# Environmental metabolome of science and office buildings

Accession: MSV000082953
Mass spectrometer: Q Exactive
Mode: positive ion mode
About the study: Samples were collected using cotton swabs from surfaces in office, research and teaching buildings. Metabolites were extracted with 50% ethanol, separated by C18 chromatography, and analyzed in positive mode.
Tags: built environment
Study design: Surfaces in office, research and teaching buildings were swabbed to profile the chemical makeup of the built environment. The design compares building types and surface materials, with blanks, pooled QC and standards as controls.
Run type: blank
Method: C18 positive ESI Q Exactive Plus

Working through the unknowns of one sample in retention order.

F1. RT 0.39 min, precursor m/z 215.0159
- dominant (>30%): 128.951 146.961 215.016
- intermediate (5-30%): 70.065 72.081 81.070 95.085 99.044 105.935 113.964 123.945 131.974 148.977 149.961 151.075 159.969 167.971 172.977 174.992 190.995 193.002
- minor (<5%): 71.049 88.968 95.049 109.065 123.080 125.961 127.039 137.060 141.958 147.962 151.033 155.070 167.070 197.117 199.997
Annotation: Reads as inorganic or metal-containing ion. Estimated probability 0.80.

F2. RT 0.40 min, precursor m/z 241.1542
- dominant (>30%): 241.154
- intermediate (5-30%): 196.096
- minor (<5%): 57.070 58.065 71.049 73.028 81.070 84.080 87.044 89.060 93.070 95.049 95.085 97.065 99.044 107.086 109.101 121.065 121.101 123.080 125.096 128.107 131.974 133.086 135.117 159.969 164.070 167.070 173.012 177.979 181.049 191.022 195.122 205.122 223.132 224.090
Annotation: Likely formula C12H17NO3 ([M+NH4]+, ion C12H21N2O3+). Estimated probability 0.74.
Peaks: 241.154 = C12H21N2O3+ (precursor) | 196.096 = C10H14NO3+ | 167.070 = C9H11O3+ | 164.070 = C9H10NO2+ | 135.117 = C10H15+ | 128.107 = C7H14NO+ | 125.096 = C8H13O+ | 123.080 = C8H11O+ | 121.101 = C9H13+ | 121.065 = C8H9O+ | 109.101 = C8H13+ | 107.086 = C8H11+ | 99.044 = C5H7O2+ | 97.065 = C6H9O+ | 95.085 = C7H11+ | 95.049 = C6H7O+ | 93.070 = C7H9+ | 87.044 = C4H7O2+ | 84.080 = C5H10N+ | 81.070 = C6H9+ | 73.028 = C3H5O2+ | 71.049 = C4H7O+ | 58.065 = C3H8N+ | 57.070 = C4H9+

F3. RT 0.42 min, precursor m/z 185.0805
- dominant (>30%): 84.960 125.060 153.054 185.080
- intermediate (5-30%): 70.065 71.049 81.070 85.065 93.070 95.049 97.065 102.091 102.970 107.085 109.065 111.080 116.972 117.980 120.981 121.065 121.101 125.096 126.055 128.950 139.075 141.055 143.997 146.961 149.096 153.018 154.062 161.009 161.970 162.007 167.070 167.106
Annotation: Precursor loses CH4O to 153.054, CH2O2 to 139.075, C2H4O2 to 125.060. By mass alone: 153.054 C8H9O3+, 141.055 C7H9O3+, 139.075 C8H11O2+, 126.055 C6H8NO2+, 125.096 C8H13O+, 125.060 C7H9O2+, 121.065 C8H9O+, 111.080 C7H11O+, 109.065 C7H9O+, 107.085 C8H11+, 97.065 C6H9O+, 95.049 C6H7O+, 93.070 C7H9+, 85.065 C5H9O+, 81.070 C6H9+, 71.049 C4H7O+.

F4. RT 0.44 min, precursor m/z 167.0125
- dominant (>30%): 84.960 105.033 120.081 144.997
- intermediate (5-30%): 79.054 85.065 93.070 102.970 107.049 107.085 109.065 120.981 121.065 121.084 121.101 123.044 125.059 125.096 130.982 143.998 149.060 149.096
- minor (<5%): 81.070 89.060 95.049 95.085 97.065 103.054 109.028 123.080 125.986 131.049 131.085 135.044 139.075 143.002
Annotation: Reads as inorganic or metal-containing ion. A better scan would help confirm this. Estimated probability 0.78.

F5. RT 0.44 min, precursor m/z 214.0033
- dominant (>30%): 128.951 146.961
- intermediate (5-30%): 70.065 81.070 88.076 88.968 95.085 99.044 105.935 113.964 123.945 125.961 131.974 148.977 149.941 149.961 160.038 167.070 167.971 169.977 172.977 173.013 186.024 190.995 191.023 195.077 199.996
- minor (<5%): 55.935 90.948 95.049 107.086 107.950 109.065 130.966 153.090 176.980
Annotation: Reads as inorganic or metal-containing ion. Estimated probability 0.80.

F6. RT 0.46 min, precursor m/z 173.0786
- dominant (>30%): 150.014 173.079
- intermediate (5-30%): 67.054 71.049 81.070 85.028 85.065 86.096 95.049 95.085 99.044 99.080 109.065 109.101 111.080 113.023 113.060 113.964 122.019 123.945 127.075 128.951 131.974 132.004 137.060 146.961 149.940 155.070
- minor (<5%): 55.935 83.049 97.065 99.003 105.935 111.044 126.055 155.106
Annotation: By mass alone: 126.055 C6H8NO2+, 113.023 C5H5O3+, 99.044 C5H7O2+.

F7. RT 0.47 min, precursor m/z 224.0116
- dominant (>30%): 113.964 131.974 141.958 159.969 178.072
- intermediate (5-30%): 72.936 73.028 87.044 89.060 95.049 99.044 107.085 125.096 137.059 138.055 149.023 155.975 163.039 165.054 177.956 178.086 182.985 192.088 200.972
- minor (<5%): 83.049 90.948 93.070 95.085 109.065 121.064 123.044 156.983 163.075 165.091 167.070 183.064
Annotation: Reads as iron adduct ion (FeC7H10N3O2+). Estimated probability 0.88.

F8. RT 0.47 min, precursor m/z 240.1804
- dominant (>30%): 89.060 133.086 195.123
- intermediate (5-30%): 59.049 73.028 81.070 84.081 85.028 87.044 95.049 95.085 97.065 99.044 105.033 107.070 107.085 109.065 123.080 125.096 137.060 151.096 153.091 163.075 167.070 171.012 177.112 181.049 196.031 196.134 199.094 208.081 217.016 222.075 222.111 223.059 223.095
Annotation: Likely formula C10H22O5 ([M+NH4]+, ion C10H26NO5+). Likely class: Organooxygen compounds. A better scan would help confirm this. Estimated probability 0.88.
Peaks: 195.123 = C8H19O5+ | 177.112 = C8H17O4+ | 151.096 = C6H15O4+ | 125.096 = C8H13O+ | 123.080 = C8H11O+ | 109.065 = C7H9O+ | 107.085 = C8H11+ | 107.070 = C4H11O3+ | 99.044 = C5H7O2+ | 97.065 = C6H9O+ | 95.085 = C7H11+ | 95.049 = C6H7O+ | 89.060 = C4H9O2+ | 87.044 = C4H7O2+ | 85.028 = C4H5O2+ | 81.070 = C6H9+ | 73.028 = C3H5O2+ | 59.049 = C3H7O+
Possible structures for C10H22O5 [M+NH4]+ (probability): 3,6,9,12-Tetraoxatetradecan-1-ol, CCOCCOCCOCCOCCO, p=39% | other, p=61%

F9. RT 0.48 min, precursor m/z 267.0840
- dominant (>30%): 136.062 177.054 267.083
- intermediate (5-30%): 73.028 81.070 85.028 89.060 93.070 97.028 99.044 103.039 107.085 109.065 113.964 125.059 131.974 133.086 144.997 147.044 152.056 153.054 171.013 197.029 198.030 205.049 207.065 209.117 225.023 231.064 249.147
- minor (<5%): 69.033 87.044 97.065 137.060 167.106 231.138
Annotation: By mass alone: 153.054 C8H9O3+, 137.060 C8H9O2+, 136.062 C5H6N5+, 133.086 C6H13O3+, 125.059 C7H9O2+, 109.065 C7H9O+, 107.085 C8H11+, 103.039 C4H7O3+, 99.044 C5H7O2+, 97.065 C6H9O+, 97.028 C5H5O2+, 93.070 C7H9+, 89.060 C4H9O2+, 87.044 C4H7O2+, 85.028 C4H5O2+, 81.070 C6H9+, 73.028 C3H5O2+, 69.033 C4H5O+.

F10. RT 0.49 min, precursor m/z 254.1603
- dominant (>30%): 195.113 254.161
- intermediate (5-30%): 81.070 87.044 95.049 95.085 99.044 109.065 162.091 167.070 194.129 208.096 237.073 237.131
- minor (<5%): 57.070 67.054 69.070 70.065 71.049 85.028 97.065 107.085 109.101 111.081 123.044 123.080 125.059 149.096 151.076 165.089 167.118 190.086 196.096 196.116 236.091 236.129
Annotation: Ion formula C10H24NO6+; adduct and structure open. A better scan would help confirm this.

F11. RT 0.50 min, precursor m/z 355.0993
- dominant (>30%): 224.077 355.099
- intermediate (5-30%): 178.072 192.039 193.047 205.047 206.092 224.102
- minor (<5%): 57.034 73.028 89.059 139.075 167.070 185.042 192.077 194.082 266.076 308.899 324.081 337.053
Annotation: Ion formula C14H20NaO9+; adduct and structure open.

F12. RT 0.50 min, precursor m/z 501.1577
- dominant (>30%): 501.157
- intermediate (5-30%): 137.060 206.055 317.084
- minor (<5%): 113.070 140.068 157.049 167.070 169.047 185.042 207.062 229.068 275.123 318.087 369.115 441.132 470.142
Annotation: [M+Na]+ of C20H30O13; a weak lead is COc1cc(OC)c(OC2OC(COC3OCC(O)(CO)C3O)C(O)C(O)C2O)c(OC)c1 or something close to it. Estimated probability 0.51.
Peaks: 501.157 = C20H30NaO13+ (precursor) | 369.115 = C15H22NaO9+ | 317.084 = C11H18NaO9+ | 229.068 = C8H14NaO6+ | 207.062 = C9H12NaO4+ | 206.055 = C9H11NaO4+• | 169.047 = C6H10NaO4+ | 137.060 = C8H9O2+

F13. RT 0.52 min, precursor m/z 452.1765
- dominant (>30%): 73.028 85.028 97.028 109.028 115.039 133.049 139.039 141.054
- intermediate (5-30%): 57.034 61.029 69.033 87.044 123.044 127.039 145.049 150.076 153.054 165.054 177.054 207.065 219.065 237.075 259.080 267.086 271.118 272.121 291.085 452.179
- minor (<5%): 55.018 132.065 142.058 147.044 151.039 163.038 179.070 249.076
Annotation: [M+NH4]+ of C18H26O12; a weak lead is COc1cc(OC2OC(COC3OCC(O)(CO)C3O)C(O)C(O)C2O)ccc1O or something close to it. Estimated probability 0.51.
Peaks: 452.179 = C18H30NO12+ (precursor) | 291.085 = C15H15O6+ | 259.080 = C11H15O7+ | 237.075 = C12H13O5+ | 219.065 = C12H11O4+ | 207.065 = C11H11O4+ | 177.054 = C10H9O3+ | 165.054 = C9H9O3+ | 153.054 = C8H9O3+ | 151.039 = C8H7O3+ | 150.076 = C5H12NO4+ | 147.044 = C9H7O2+ | 145.049 = C6H9O4+ | 141.054 = C7H9O3+ | 139.039 = C7H7O3+ | 133.049 = C5H9O4+ | 127.039 = C6H7O3+ | 123.044 = C7H7O2+ | 115.039 = C5H7O3+ | 109.028 = C6H5O2+ | 97.028 = C5H5O2+ | 87.044 = C4H7O2+ | 85.028 = C4H5O2+ | 73.028 = C3H5O2+ | 69.033 = C4H5O+ | 61.029 = C2H5O2+ | 57.034 = C3H5O+ | 55.018 = C3H3O+

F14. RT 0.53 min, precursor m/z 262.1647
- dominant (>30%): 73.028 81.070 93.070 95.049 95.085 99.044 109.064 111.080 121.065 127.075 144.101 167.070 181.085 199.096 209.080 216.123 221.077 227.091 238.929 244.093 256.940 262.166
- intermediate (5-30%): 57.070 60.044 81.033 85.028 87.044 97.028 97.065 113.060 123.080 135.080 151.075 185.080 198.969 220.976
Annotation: Tentative composition C12H24NO5+. A better scan would help confirm this. Estimated probability 0.81.
Peaks: 262.166 = C12H24NO5+ (precursor) | 216.123 = C10H18NO4+ | 199.096 = C10H15O4+ | 185.080 = C9H13O4+ | 181.085 = C10H13O3+ | 167.070 = C9H11O3+ | 151.075 = C9H11O2+ | 144.101 = C7H14NO2+ | 135.080 = C9H11O+ | 127.075 = C7H11O2+ | 123.080 = C8H11O+ | 121.065 = C8H9O+ | 113.060 = C6H9O2+ | 111.080 = C7H11O+ | 109.064 = C7H9O+ | 99.044 = C5H7O2+ | 97.065 = C6H9O+ | 97.028 = C5H5O2+ | 95.085 = C7H11+ | 95.049 = C6H7O+ | 93.070 = C7H9+ | 87.044 = C4H7O2+ | 85.028 = C4H5O2+ | 81.070 = C6H9+ | 81.033 = C5H5O+ | 73.028 = C3H5O2+ | 60.044 = C2H6NO+ | 57.070 = C4H9+

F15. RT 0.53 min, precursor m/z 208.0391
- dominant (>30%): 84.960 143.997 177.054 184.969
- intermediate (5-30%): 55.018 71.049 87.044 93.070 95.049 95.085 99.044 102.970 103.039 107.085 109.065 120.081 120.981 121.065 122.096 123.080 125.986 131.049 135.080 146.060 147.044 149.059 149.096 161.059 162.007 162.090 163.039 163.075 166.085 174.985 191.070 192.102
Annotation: By mass alone: 131.049 C9H7O+, 103.039 C4H7O3+, 87.044 C4H7O2+, 71.049 C4H7O+, 55.018 C3H3O+.

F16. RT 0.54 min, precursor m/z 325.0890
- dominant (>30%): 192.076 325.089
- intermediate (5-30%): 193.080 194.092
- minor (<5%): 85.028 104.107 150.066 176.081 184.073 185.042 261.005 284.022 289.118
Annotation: Ion formula C13H18NaO8+; adduct and structure open. Another ion of the same compound would help confirm this.
